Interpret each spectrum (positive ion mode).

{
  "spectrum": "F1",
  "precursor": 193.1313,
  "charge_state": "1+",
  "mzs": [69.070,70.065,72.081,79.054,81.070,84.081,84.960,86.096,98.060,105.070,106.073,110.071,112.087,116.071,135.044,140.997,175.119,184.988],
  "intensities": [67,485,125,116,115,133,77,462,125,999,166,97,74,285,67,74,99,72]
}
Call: Small ions: 116.071 C5H10NO2+, 98.060 C5H8NO+, 86.096 C5H12N+, 84.081 C5H10N+, 81.070 C6H9+, 72.081 C4H10N+, 70.065 C4H8N+, 69.070 C5H9+. Possible markers: 86.096 (leucine or isoleucine immonium), 70.065 (proline immonium). No confident formula. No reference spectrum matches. Retention 117 s.

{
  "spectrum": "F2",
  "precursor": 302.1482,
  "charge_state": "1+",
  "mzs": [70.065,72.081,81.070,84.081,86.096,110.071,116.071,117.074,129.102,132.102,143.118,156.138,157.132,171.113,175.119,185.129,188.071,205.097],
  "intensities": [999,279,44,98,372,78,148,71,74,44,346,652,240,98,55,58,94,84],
  "label": ["C4H8N+","C4H10N+","C6H9+","C5H10N+","C5H12N+","C5H8N3+","C5H10NO2+","","C6H13N2O+","C6H14NO2+","C7H15N2O+","","","C8H15N2O2+","","","C11H10NO2+","C11H13N2O2+"]
}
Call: Likely prolyltryptophan, O=C(O)C(Cc1c[nH]c2ccccc12)NC(=O)C1CCCN1 or a close isomer (C16H19N3O3, [M+H]+). Class: Carboxylic acids and derivatives. Confidence 0.71. Retention 118 s.
Candidates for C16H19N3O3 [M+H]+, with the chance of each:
- 71% prolyltryptophan, O=C(O)C(Cc1c[nH]c2ccccc12)NC(=O)C1CCCN1
- 29% none of these

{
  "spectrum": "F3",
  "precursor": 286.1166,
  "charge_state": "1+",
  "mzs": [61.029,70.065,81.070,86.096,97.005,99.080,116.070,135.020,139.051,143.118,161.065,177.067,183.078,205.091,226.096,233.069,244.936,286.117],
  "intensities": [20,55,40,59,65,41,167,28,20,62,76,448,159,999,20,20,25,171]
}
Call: Small ions: 143.118 C7H15N2O+, 116.070 C5H10NO2+, 86.096 C5H12N+, 70.065 C4H8N+. No confident formula. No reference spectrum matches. Retention 124 s.

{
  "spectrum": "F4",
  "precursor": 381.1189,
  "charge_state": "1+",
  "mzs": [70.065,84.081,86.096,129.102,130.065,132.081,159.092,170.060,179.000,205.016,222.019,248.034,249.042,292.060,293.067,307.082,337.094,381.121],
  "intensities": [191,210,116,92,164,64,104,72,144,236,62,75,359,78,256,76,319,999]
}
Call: Small ions: 159.092 C10H11N2+, 132.081 C9H10N+, 130.065 C9H8N+, 129.102 C6H13N2O+, 86.096 C5H12N+, 84.081 C5H10N+, 70.065 C4H8N+. Possible markers: 159.092 (tryptophan immonium), 130.065 (indole methylene), 86.096 (leucine or isoleucine immonium). Formula candidates: C19H17N4O5+ 0.39. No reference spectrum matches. Retention 125 s.

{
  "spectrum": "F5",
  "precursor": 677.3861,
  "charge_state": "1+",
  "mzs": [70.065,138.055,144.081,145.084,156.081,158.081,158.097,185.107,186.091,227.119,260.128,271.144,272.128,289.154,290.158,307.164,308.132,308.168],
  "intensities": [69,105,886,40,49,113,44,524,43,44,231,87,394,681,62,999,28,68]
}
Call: Small ions: 158.081 C7H12NO3+, 144.081 C10H10N+, 138.055 C7H8NO2+, 70.065 C4H8N+. No confident formula. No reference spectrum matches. Retention 144 s.

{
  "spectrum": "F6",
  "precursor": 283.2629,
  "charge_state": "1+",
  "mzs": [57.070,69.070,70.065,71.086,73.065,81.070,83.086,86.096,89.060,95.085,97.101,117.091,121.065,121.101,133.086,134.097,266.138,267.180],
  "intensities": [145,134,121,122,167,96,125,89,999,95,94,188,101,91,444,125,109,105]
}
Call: Small ions: 117.091 C6H13O2+, 97.101 C7H13+, 95.085 C7H11+, 89.060 C4H9O2+, 83.086 C6H11+, 81.070 C6H9+, 73.065 C4H9O+, 71.086 C5H11+, 70.065 C4H8N+, 69.070 C5H9+, 57.070 C4H9+. Possible markers: 89.060 (polyethylene glycol unit). No confident formula. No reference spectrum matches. Retention 145 s.

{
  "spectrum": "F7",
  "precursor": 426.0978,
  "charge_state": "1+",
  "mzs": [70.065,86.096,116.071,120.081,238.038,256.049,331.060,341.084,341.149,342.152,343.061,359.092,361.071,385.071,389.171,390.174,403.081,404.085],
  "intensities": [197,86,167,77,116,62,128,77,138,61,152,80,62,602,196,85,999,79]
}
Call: Small ions: 120.081 C8H10N+, 116.071 C5H10NO2+, 86.096 C5H12N+, 70.065 C4H8N+. Possible markers: 70.065 (proline immonium). No confident formula. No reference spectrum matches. Retention 146 s.

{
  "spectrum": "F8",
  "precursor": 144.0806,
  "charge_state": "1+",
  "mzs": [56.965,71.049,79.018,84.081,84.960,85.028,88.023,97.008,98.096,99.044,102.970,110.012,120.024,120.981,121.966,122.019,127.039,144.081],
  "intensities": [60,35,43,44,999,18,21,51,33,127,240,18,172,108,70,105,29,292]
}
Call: Ion formula probably C10H10N+. Some main peaks are unassigned, so the spectrum may be mixed. Retention 147 s.

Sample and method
Source: Homo sapiens
MS platform: Q Exactive
Study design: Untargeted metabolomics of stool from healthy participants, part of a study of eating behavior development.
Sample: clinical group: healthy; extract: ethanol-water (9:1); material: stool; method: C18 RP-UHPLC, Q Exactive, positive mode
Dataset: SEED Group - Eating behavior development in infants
Tags: Metabolomics
